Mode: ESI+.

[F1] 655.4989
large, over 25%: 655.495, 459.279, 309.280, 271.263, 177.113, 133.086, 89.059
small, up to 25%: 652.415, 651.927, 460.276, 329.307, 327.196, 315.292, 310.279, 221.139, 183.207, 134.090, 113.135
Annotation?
Likely formula C34H70O11 ([M+H]+, ion C34H71O11+). Eluted at 6.9 min.
Assigned peaks: 89.059 = C4H9O2+; 271.263 = C17H35O2+; 459.279 = C20H43O11+; 655.495 = C34H71O11+ precursor

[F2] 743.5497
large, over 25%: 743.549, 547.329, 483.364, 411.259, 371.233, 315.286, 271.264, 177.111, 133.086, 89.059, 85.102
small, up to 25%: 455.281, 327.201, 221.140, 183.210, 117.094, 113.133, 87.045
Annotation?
Tentative composition C38H79O13+. A better scan would help confirm this. Eluted at 6.9 min.
Ranked candidates for C38H78O13 [M+H]+: CCCCCCCCCCCCCCOCCOCCOCCOCCOCCOCCOCCOCCOCCOCCOCCOCCO, p=13%; something else, p=87%
Assigned peaks: 87.045 = C4H7O2+; 89.059 = C4H9O2+; 113.133 = C8H17+; 183.210 = C13H27+; 271.264 = C17H35O2+; 327.201 = C14H31O8+; 411.259 = C19H39O9+; 743.549 = C38H79O13+ precursor

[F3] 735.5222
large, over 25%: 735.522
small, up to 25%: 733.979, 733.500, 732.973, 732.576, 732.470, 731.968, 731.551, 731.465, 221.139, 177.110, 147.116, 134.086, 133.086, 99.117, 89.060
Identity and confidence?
Tentative composition C37H76NaO12+. Another ion of the same compound would help confirm this. Eluted at 6.7 min.

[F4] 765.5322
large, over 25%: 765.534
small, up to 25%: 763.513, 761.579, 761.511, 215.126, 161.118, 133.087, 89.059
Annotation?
Tentative composition C38H78NaO13+. Another ion of the same compound would help confirm this. Eluted at 6.7 min.

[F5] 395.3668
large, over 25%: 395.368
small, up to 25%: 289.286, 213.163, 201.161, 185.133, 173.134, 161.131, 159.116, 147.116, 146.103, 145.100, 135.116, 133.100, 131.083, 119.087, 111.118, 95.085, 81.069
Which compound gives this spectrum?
Tentative composition C29H47+. A better scan would help confirm this. Eluted at 7.0 min.
Ranked candidates: Ikshusterol, CCC(CCC(C)C1CCC2C3C(O)C=C4CC(O)CCC4(C)C3CCC12C)C(C)C as [M+H-2H2O]+, p=22%; CCC(C=CC(C)C1CCC2C3C=CC45CC4CCC5(C)C3CCC12C)C(C)C as [M+H]+, p=6%; CCC(CCC(C)C1CCC2C3C=CC4=CC=CCC4(C)C3CCC12C)C(C)C as [M+H]+, p=4%; something else, p=68%
Assigned peaks: 81.069 = C6H9+; 95.085 = C7H11+; 111.118 = C8H15+; 135.116 = C10H15+; 145.100 = C11H13+; 147.116 = C11H15+; 159.116 = C12H15+; 161.131 = C12H17+; 185.133 = C14H17+; 213.163 = C16H21+; 395.368 = C29H47+ precursor

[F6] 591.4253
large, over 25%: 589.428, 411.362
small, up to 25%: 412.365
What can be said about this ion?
Likely formula C35H58O7 ([M+H]+, ion C35H59O7+). Much of the strong signal is not assigned to this ion. Eluted at 7.0 min.

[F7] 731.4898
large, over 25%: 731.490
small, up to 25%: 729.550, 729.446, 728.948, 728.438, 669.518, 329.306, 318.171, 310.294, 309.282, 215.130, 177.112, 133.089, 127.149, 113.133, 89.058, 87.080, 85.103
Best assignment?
Small ions: 113.133 C8H17+. Eluted at 7.2 min.

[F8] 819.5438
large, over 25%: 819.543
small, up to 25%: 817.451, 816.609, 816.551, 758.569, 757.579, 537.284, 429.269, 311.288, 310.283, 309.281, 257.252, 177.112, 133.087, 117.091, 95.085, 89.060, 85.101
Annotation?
Small ions: 117.091 C6H13O2+, 95.085 C7H11+, 89.060 C4H9O2+, 85.101 C6H13+. Commonly read as 89.060 (polyethylene glycol unit), though other structures fit. Eluted at 7.2 min.

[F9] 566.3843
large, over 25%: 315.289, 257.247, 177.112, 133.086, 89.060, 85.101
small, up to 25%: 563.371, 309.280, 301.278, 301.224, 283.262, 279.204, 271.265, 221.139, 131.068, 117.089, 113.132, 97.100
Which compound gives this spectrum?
Small ions: 89.060 C4H9O2+, 85.101 C6H13+. Commonly read as 89.060 (polyethylene glycol unit), though other structures fit. Eluted at 6.9 min.

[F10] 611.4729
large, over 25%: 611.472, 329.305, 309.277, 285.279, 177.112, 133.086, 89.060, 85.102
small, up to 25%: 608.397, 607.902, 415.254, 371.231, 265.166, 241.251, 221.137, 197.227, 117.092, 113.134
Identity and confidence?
Tentatively CCCCCCCCCCCCCCOCCOCCOCCOCCOCCOCCOCCOCCOCCO or a related isomer (C32H66O10, [M+H]+). Class: Organooxygen compounds. Eluted at 7.1 min.
Ranked candidates for C32H66O10 [M+H]+: CCCCCCCCCCCCCCOCCOCCOCCOCCOCCOCCOCCOCCOCCO, p=70%; something else, p=30%
Assigned peaks: 85.102 = C6H13+; 89.060 = C4H9O2+; 117.092 = C6H13O2+; 197.227 = C14H29+; 241.251 = C16H33O+; 285.279 = C18H37O2+; 329.305 = C20H41O3+; 415.254 = C18H39O10+; 611.472 = C32H67O10+ precursor

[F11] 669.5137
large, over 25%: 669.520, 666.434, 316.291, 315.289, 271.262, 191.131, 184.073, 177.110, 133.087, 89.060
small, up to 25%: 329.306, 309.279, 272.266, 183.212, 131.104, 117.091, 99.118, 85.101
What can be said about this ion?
Small ions: 117.091 C6H13O2+, 89.060 C4H9O2+, 85.101 C6H13+. Commonly read as 89.060 (polyethylene glycol unit), though other structures fit. Eluted at 7.1 min.

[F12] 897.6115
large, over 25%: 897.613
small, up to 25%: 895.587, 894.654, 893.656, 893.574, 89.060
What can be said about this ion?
Tentative composition C44H90NaO16+. Another ion of the same compound would help confirm this. Eluted at 6.8 min.

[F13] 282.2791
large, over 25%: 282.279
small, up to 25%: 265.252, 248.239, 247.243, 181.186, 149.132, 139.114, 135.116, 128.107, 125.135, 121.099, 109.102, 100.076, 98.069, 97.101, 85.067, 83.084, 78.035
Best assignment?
The ion is C18H36NO+. Eluted at 7.1 min.

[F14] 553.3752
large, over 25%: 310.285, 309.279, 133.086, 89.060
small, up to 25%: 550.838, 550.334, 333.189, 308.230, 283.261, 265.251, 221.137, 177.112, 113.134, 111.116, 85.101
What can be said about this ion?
Small ions: 89.060 C4H9O2+, 85.101 C6H13+. Commonly read as 89.060 (polyethylene glycol unit), though other structures fit. Eluted at 7.1 min.

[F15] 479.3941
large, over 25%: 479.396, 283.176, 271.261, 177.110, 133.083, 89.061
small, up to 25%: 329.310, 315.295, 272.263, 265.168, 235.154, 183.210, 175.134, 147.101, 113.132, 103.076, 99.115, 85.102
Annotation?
Tentative composition C26H55O7+. A better scan would help confirm this. Eluted at 7.0 min.

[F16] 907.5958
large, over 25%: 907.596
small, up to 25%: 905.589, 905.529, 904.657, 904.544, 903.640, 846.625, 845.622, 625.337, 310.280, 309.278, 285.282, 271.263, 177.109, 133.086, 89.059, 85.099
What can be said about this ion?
Small ions: 89.059 C4H9O2+. Commonly read as 89.059 (polyethylene glycol unit), though other structures fit. Eluted at 7.1 min.

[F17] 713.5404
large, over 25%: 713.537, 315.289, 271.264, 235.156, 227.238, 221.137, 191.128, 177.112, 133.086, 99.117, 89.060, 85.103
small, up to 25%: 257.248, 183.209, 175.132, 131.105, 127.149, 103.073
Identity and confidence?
Small ions: 99.117 C7H15+. Eluted at 7.1 min.

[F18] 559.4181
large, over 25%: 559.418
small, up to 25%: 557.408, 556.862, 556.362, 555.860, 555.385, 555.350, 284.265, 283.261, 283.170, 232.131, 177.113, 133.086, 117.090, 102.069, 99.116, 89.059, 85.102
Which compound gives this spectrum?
Small ions: 89.059 C4H9O2+. Commonly read as 89.059 (polyethylene glycol unit), though other structures fit. Eluted at 6.9 min.

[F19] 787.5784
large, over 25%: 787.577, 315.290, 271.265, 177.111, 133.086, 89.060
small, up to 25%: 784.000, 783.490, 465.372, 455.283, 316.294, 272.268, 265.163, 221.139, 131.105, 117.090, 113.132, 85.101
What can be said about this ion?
Likely formula C40H82O14 ([M+H]+, ion C40H83O14+). Class: Organooxygen compounds. A better scan would help confirm this. Eluted at 6.8 min.
Ranked candidates for C40H82O14 [M+H]+: CCCCCCCCCCCCCCOCCOCCOCCOCCOCCOCCOCCOCCOCCOCCOCCOCCOCCO, p=25%; something else, p=75%
Assigned peaks: 85.101 = C6H13+; 89.060 = C4H9O2+; 113.132 = C8H17+; 117.090 = C6H13O2+; 221.139 = C10H21O5+; 265.163 = C12H25O6+; 315.290 = C19H39O3+; 455.283 = C21H43O10+; 787.577 = C40H83O14+ precursor

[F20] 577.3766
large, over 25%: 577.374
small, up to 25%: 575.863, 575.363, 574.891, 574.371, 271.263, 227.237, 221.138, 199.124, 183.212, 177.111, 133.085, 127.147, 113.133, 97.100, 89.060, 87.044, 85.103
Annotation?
Small ions: 87.044 C4H7O2+. Eluted at 6.9 min.

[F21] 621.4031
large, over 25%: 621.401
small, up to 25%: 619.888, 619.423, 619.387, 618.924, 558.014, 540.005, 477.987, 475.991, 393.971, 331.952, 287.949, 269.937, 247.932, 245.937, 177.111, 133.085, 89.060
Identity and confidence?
Small ions: 89.060 C4H9O2+. Commonly read as 89.060 (polyethylene glycol unit), though other structures fit. Eluted at 6.8 min.

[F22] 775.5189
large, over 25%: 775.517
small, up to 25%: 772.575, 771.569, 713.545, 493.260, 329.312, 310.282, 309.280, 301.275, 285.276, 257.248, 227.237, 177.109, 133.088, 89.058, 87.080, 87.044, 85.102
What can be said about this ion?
Small ions: 87.080 C5H11O+, 87.044 C4H7O2+. Eluted at 7.2 min.

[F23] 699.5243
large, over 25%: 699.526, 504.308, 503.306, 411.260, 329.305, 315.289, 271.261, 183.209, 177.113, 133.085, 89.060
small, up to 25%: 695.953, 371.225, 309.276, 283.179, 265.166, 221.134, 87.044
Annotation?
Likely formula C36H74O12 ([M+H]+, ion C36H75O12+). Class: Organooxygen compounds. A better scan would help confirm this. Eluted at 6.9 min.
Ranked candidates for C36H74O12 [M+H]+: CCCCCCCCCCCCCCOCCOCCOCCOCCOCCOCCOCCOCCOCCOCCOCCO, p=24%; something else, p=76%
Assigned peaks: 87.044 = C4H7O2+; 89.060 = C4H9O2+; 315.289 = C19H39O3+; 329.305 = C20H41O3+; 411.260 = C19H39O9+; 503.306 = C22H47O12+; 699.526 = C36H75O12+ precursor

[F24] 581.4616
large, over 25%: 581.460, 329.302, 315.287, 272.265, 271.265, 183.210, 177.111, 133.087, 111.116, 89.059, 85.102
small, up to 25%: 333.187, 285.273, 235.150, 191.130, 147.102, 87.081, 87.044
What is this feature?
Tentative composition C31H65O9+. A better scan would help confirm this. Eluted at 7.2 min.

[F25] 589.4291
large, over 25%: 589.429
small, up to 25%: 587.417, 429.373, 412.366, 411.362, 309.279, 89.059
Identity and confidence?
Tentative composition C30H62NaO9+. Another ion of the same compound would help confirm this. Eluted at 7.1 min.
